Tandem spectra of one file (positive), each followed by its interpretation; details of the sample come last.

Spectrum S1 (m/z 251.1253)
- (67.0546,5) = C5H7+
- (79.0546,5) = C6H7+
- (81.0700,13) = C6H9+
- (95.0854,6) = C7H11+
- (107.0855,6) = C8H11+
- (109.1009,3) = C8H13+
- (121.1009,7) = C9H13+
- (123.1178,3) = C9H15+
- (133.1010,3) = C10H13+
- (167.0858,3)
- (169.1013,4)
- (173.1332,3)
- (191.1789,3)
- (195.1175,7)
- (197.1303,4)
- (209.1325,22)
- (251.1253,100) = C12H20NaO4+ precursor
Annotation?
Ion C12H20NaO4+, likely [M+Na]+ of C12H20O4; structure open. Confidence 0.77. RT 243 s.

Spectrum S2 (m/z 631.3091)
- (88.8801,4)
- (132.0422,18) = C6H7NNaO+
- (161.9374,4)
- (180.1025,6) = C10H14NO2+
- (202.0836,53) = C10H13NNaO2+
- (204.0641,23)
- (205.0708,6) = C8H13O6+
- (232.2811,5)
- (325.1535,23)
- (327.1311,9)
- (328.1328,8) = C22H18NO2+
- (329.1461,100)
- (394.3864,5)
- (417.9825,5)
Best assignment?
Ion formula probably C33H44N4NaO7+. Confidence 0.51. RT 250 s.
Possible structures for C33H44N4O7 [M+Na]+ (probability): CCC1=C(C)C(Cc2[nH]c(Cc3[nH]c(CC4NC(=O)C(C)=C4CCO)c(C)c3CCC(=O)O)c(CCC(=O)O)c2C)NC1=O, p=25%; not listed, p=75%

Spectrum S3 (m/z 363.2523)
- (59.0602,21)
- (81.0701,26) = C6H9+
- (93.0695,38) = C7H9+
- (107.0857,41) = C8H11+
- (119.0856,23) = C9H11+
- (121.1015,38) = C9H13+
- (133.1012,38) = C10H13+
- (159.1167,34) = C12H15+
- (161.1322,26) = C12H17+
- (171.1168,36) = C13H15+
- (253.1956,90) = C19H25+
- (275.1298,33)
- (278.6999,23)
- (281.2263,26) = C21H29+ (loss of CH6O4)
- (283.1693,29) = C19H23O2+ (loss of C3H12O2)
- (327.2321,100) = C22H31O2+ (loss of 2 H2O)
- (345.2071,30)
What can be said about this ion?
Ion C22H35O4+, likely [M+H]+ of C22H34O4; structure open. Confidence 0.76. RT 242 s.
Possible structures for C22H34O4 [M+H]+ (probability): CC(C(=O)O)C1CCC2C3CCC4CC(O)CCC4(C)C3C(=O)CC12C, p=35%; CC1C(=O)OC2CC3C4CCC5CC(O)C(O)CC5(C)C4CCC3(C)C21, p=13%; CC1C(=O)OC2CC3C4CCC5CC(O)CCC5(C)C4CC(O)C3(C)C21, p=8%; CC1C(=O)OC2CC3C4CC(O)C5CC(O)CCC5(C)C4CCC3(C)C21, p=7%; not listed, p=37%

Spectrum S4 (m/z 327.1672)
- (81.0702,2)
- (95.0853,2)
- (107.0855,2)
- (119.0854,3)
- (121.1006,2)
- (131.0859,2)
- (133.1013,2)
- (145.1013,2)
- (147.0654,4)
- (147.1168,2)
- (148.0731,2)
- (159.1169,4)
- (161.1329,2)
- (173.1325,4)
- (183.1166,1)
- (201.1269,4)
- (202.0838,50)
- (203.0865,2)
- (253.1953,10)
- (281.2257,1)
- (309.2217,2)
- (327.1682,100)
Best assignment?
Fragments with one fitting formula: 173.1325 C13H17+, 159.1169 C12H15+, 147.0654 C6H11O4+, 119.0854 C9H11+. RT 236 s.

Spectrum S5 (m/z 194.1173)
- (58.0656,17) = C3H8N+
- (71.9522,18)
- (107.0493,3) = C7H7O+ (loss of C4H9NO)
- (111.9685,8)
- (112.9783,7)
- (129.9789,5)
- (130.9890,8)
- (133.1018,1)
- (135.0441,56) = C8H7O2+ (loss of C3H9N)
- (147.1169,3)
- (194.1176,100) = C11H16NO2+ precursor
Identity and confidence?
Ion C11H16NO2+, likely [M]+ of C11H16NO2; structure open. Confidence 0.81. RT 252 s.
Possible structures for C11H16NO2 [M]+ (probability): (4-carboxyphenyl)methyl-trimethylazanium, C[N+](C)(C)Cc1ccc(C(=O)O)cc1, p=48%; (3-carboxyphenyl)methyl-trimethylazanium, C[N+](C)(C)Cc1cccc(C(=O)O)c1, p=3%; not listed, p=49%

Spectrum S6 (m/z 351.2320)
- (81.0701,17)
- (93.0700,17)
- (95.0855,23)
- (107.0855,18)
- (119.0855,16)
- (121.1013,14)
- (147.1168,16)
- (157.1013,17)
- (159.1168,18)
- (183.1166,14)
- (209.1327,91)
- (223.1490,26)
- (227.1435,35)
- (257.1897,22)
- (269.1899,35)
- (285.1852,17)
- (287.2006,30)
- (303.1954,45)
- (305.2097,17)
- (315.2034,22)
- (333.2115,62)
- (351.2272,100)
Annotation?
Likely calcium adduct ion: CaC18H35N2O2+. Confidence 0.53. RT 242 s.

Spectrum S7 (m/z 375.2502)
- (68.9953,4) = CH2NaO2+
- (69.0700,5) = C5H9+
- (81.0703,6) = C6H9+
- (93.0698,8) = C7H9+
- (121.1012,6) = C9H13+
- (133.1008,6) = C10H13+
- (159.1164,5) = C12H15+
- (197.1315,5)
- (227.8199,5)
- (311.1983,5)
- (339.2341,5)
- (356.2671,11)
- (357.1675,11)
- (375.2520,100) = C21H36NaO4+ precursor
Identity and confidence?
Ion formula probably C21H36NaO4+. A better scan would help confirm this. Confidence 0.77. RT 247 s.
Possible structures for C21H36O4 [M+Na]+ (probability): 9,11-methane-epoxy Prostaglandin F1alpha, CCCCCC(O)C=CC1C2CC(CO2)C1CCCCCCC(=O)O, p=14%; not listed, p=86%

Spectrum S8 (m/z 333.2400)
- (81.0699,11) = C6H9+
- (93.0698,8) = C7H9+
- (95.0856,12) = C7H11+
- (105.0700,9) = C8H9+
- (107.0857,11) = C8H11+
- (109.1011,8) = C8H13+
- (119.0858,9) = C9H11+
- (121.1013,7) = C9H13+
- (131.0856,6) = C10H11+
- (133.1012,9) = C10H13+
- (145.1012,12) = C11H13+
- (147.1169,13) = C11H15+
- (159.1165,9) = C12H15+
- (163.1118,6) = C11H15O+
- (171.1173,5) = C13H15+
- (173.1326,8) = C13H17+
- (269.1900,13) = C19H25O+ (loss of C2H8O2)
- (287.2014,15) = C19H27O2+ (loss of C2H6O)
- (297.2211,8) = C21H29O+ (loss of 2 H2O)
- (315.1957,11)
- (315.2318,16) = C21H31O2+ (loss of H2O)
- (333.2426,100) = C21H33O3+ precursor
What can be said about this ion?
Ion C21H33O3+, likely [M+H]+ of C21H32O3; structure open. Confidence 0.71. RT 249 s.
Possible structures for C21H32O3 [M+H]+ (probability): 5beta-dihydrodeoxycorticosterone, CC12CCC(=O)CC1CCC1C2CCC2(C)C(C(=O)CO)CCC12, p=22%; Alfaxalone, CC(=O)C1CCC2C3CCC4CC(O)CCC4(C)C3C(=O)CC12C, p=20%; CC(=O)C12OC1CC1C3CCC4CC(O)CCC4(C)C3CCC12C, p=5%; not listed, p=53%

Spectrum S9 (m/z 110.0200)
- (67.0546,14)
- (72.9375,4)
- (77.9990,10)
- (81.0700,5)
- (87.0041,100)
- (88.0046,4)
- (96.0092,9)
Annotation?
Likely magnesium adduct ion: MgC2H4N3O+. A better scan would help confirm this. Confidence 0.90. RT 235 s.

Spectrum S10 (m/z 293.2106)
- (67.0548,14) = C5H7+
- (69.0704,15) = C5H9+
- (71.0858,10) = C5H11+
- (81.0700,22) = C6H9+
- (83.0858,13) = C6H11+
- (93.0704,9) = C7H9+
- (95.0496,13) = C6H7O+
- (95.0859,28) = C7H11+
- (107.0858,16) = C8H11+
- (108.0812,29)
- (109.1014,12) = C8H13+
- (119.0858,13) = C9H11+
- (121.1013,30) = C9H13+
- (133.1017,12) = C10H13+
- (147.1173,9) = C11H15+
- (151.1127,16) = C10H15O+
- (159.1172,10) = C12H15+
- (163.1126,13) = C11H15O+
- (168.1023,100)
- (179.0714,12)
- (275.2011,32) = C18H27O2+ (loss of H2O)
- (293.2119,79) = C18H29O3+ precursor
What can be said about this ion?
Composition C18H29O3+; not identified further. Confidence 0.97. RT 250 s.

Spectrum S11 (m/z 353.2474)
- (81.0701,16) = C6H9+
- (93.0701,16) = C7H9+
- (95.0856,22) = C7H11+
- (105.0700,13) = C8H9+
- (107.0853,25) = C8H11+
- (131.0856,14) = C10H11+
- (145.1012,20) = C11H13+
- (147.1165,18) = C11H15+
- (157.1010,22) = C12H13+
- (159.1169,20) = C12H15+
- (171.1164,13) = C13H15+
- (197.1328,20) = C15H17+
- (211.1480,15) = C16H19+
- (213.1640,12) = C16H21+
- (225.1648,12) = C17H21+
- (270.1935,20)
- (271.1698,13) = C18H23O2+ (loss of C6H10)
- (304.2004,22)
- (316.1987,14)
- (334.2079,26)
- (335.2369,16) = C24H31O+ (loss of H2O)
- (353.2491,100) = C24H33O2+ precursor
Identity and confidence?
Ion formula probably C24H33O2+. Confidence 0.70. RT 240 s.

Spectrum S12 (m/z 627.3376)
- (57.9602,5)
- (126.0915,11) = C7H12NO+
- (180.1019,100) = C10H14NO2+
- (234.9654,6)
- (287.1382,6) = C16H19N2O3+
- (302.1600,6) = C14H24NO6+
- (303.1672,8) = C12H23N4O5+
- (305.1863,8) = C17H25N2O3+
- (343.1666,6) = C19H23N2O4+
- (344.1711,22) = C16H26NO7+
- (345.1768,11) = C14H25N4O6+
- (377.1701,44) = C19H25N2O6+
- (466.2322,20) = C26H32N3O5+
- (469.2558,10) = C23H37N2O8+
- (473.8194,6)
- (484.2453,10) = C26H34N3O6+
- (502.2581,12) = C31H36NO5+
- (594.3336,9)
Which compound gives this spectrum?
Ion C33H47N4O8+, likely [M+H]+ of C33H46N4O8; structure open. Class: Tetrapyrroles and derivatives. Confidence 0.80. RT 235 s.

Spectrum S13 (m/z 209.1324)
- (56.9653,2)
- (84.9598,43)
- (85.9634,4)
- (93.0699,2) = C7H9+
- (102.9707,6)
- (107.0854,3) = C8H11+
- (125.9863,6)
- (141.0696,2) = C11H9+ (loss of C5H8)
- (143.9969,9)
- (145.0002,2)
- (145.1011,2) = C11H13+ (loss of C5H4)
- (149.0598,9)
- (155.0845,1)
- (165.0705,4) = C13H9+ (loss of C3H8)
- (167.0856,46) = C13H11+ (loss of C3H6)
- (168.0888,3)
- (179.0858,8) = C14H11+ (loss of C2H6)
- (180.0932,8) = C14H12+•
- (181.1009,13) = C14H13+ (loss of C2H4)
- (194.1092,8) = C15H14+•
- (209.1328,100) = C16H17+ precursor
Annotation?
Ion formula probably C16H17+. Confidence 0.70. RT 247 s.

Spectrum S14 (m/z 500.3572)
- (81.0702,4)
- (93.0699,3)
- (95.0855,3)
- (107.0856,4) = C8H11+
- (109.1012,3)
- (113.0959,10) = C7H13O+
- (133.1009,3)
- (145.1013,4) = C11H13+
- (157.1018,3)
- (159.1170,7) = C12H15+
- (161.1328,3)
- (225.1638,3)
- (251.1806,4) = C19H23+
- (253.1952,18) = C19H25+
- (271.2056,9) = C19H27O+
- (365.2845,10) = C26H37O+
- (383.2954,3)
- (411.2894,71) = C27H39O3+ (loss of H11NO4)
- (412.2935,11)
- (429.3001,100) = C27H41O4+ (loss of H9NO3)
- (430.3019,13)
- (447.3094,10) = C27H43O5+ (loss of 2 H2O + NH3)
What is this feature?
Tentatively CC(CCC(=O)C(O)C(O)CO)C1CCC2C3C(O)CC4CC(O)CCC4(C)C3CC(O)C12C or a related isomer (C27H46O7, [M+NH4]+). Confidence 0.51. RT 245 s.

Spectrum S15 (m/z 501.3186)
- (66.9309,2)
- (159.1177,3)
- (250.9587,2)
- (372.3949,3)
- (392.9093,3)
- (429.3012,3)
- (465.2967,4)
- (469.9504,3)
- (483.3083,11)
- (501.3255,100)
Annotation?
Candidate ion formulas, none certain: C28H46NaO6+, score 0.66; C25H50KO7+, score 0.33. If right, neutral C28H46O6, [M+Na]+. Under C28H46NaO6+: main product ions: 483.3083 C28H44NaO5+, 429.3012 C27H41O4+, 159.1177 C12H15+. Neutral losses: H2O to 483.3083, 2 H2O to 465.2967. RT 244 s.

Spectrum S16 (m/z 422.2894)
- (81.0703,6) = C6H9+
- (105.0700,5) = C8H9+
- (107.0854,5) = C8H11+
- (109.1016,5) = C8H13+
- (119.0853,7) = C9H11+
- (125.0970,5) = C8H13O+
- (133.1016,5) = C10H13+
- (145.1013,40) = C11H13+
- (147.1171,6) = C11H15+
- (157.1019,6) = C12H13+
- (159.1171,6) = C12H15+
- (197.1320,5) = C15H17+
- (199.1475,7) = C15H19+
- (243.1372,13)
- (323.2369,100) = C23H31O+ (loss of CH9NO4)
- (333.2200,15) = C24H29O+ (loss of H11NO4)
- (351.2328,35) = C24H31O2+ (loss of H9NO3)
- (352.2336,4)
- (369.2427,57) = C24H33O3+ (loss of 2 H2O + NH3)
- (370.2431,6)
- (387.2535,70) = C24H35O4+ (loss of H2O + NH3)
- (405.2633,30) = C24H37O5+ (loss of NH3)
What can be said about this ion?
Tentatively 3a-7,12-diketo-cholanic-acid, CC(CCC(=O)O)C1CCC2C3C(=O)CC4CC(O)CCC4(C)C3CC(=O)C12C or a related isomer (C24H36O5, [M+NH4]+). Confidence 0.55. RT 252 s.
Possible structures for C24H36O5 [M+NH4]+ (probability): 3a-7,12-diketo-cholanic-acid, CC(CCC(=O)O)C1CCC2C3C(=O)CC4CC(O)CCC4(C)C3CC(=O)C12C, p=14%; 3alpha,11-Dihydroxy-12-oxo-5beta-chol-9(11)-en-24-oic Acid, CC(CCC(=O)O)C1CCC2C3CCC4CC(O)CCC4(C)C3=C(O)C(=O)C12C, p=4%; not listed, p=82%

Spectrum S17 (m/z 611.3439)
- (111.0713,7)
- (164.0699,8) = C9H10NO2+
- (180.1019,100) = C10H14NO2+
- (181.1049,11)
- (237.9819,6)
- (287.1403,12) = C16H19N2O3+
- (303.1703,91) = C17H23N2O3+
- (304.1735,7)
- (315.8071,6)
- (319.1653,34) = C17H23N2O4+
- (351.8711,6)
What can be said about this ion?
Ion C33H47N4O7+, likely [M+H]+ of C33H46N4O7; structure open. Class: Tetrapyrroles and derivatives. A better scan would help confirm this. Confidence 0.82. RT 247 s.

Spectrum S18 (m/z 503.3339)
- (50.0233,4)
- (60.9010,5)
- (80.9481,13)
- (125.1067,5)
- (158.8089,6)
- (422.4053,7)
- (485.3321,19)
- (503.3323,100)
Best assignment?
Ion formula probably C28H48NaO6+. A better scan would help confirm this. RT 240 s.

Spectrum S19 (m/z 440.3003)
- (81.0701,11) = C6H9+
- (85.0650,5) = C5H9O+
- (109.1014,7) = C8H13+
- (119.0854,11) = C9H11+
- (123.0804,6) = C8H11O+
- (145.1013,5) = C11H13+
- (157.1014,14) = C12H13+
- (171.1171,5) = C13H15+
- (183.1168,6) = C14H15+
- (209.1325,37) = C16H17+
- (223.1481,7) = C17H19+
- (227.1438,26) = C16H19O+
- (245.1527,13)
- (285.1842,15)
- (315.2104,19)
- (333.2219,57)
- (351.2321,100) = C24H31O2+ (loss of H11NO4)
- (352.2354,6)
- (369.2419,52) = C24H33O3+ (loss of H9NO3)
- (370.2451,6)
- (387.2525,63) = C24H35O4+ (loss of 2 H2O + NH3)
- (405.2634,26) = C24H37O5+ (loss of H2O + NH3)
Best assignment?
Ion C24H42NO6+, likely [M+NH4]+ of C24H38O6; structure open. Class: Steroids and steroid derivatives. Confidence 0.89. RT 242 s.
Possible structures for C24H38O6 [M+NH4]+ (probability): CC(CCC(=O)O)C1CCC2C3C(=O)C(O)C4CC(O)CCC4(C)C3CC(O)C12C, p=15%; CC(CCC(=O)O)C1CCC2C3C(O)CC4CC(O)CCC4(C)C3C(=O)C(O)C12C, p=11%; CC(CCC(=O)O)C1CCC2C3C(O)CC4CC(=O)C(O)CC4(C)C3CC(O)C12C, p=5%; not listed, p=69%

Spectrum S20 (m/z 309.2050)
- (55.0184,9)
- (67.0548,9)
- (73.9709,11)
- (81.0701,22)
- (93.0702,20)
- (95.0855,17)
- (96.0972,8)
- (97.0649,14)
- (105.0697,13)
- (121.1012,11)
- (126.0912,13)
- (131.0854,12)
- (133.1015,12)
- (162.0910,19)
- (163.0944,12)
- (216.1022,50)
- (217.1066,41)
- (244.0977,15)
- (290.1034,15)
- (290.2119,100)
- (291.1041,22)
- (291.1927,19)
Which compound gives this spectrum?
Ion formula probably C18H29O4+. A better scan would help confirm this. RT 236 s.

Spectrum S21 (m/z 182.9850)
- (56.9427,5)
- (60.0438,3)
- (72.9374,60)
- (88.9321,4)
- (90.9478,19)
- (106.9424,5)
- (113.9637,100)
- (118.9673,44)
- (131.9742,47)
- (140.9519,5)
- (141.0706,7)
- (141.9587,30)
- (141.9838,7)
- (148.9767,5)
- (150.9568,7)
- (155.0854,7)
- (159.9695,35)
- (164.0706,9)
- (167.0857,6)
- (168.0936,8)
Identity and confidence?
Likely inorganic or metal-containing ion. Confidence 0.80. RT 249 s.

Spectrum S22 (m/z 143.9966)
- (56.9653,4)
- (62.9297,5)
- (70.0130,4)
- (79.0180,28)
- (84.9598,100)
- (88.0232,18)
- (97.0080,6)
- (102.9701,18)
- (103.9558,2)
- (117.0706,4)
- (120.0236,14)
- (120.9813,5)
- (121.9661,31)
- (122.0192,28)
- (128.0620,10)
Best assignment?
Likely inorganic or metal-containing ion. A better scan would help confirm this. Confidence 0.78. RT 245 s.

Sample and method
Organism: Rattus norvegicus
Mass spectrometer: Q Exactive
Preparation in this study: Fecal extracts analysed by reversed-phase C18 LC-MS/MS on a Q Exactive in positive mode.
Material: feces
Treatment: control diet
Setting: normal light-dark cycle
Data set: ONR Primary - Rat - fecal
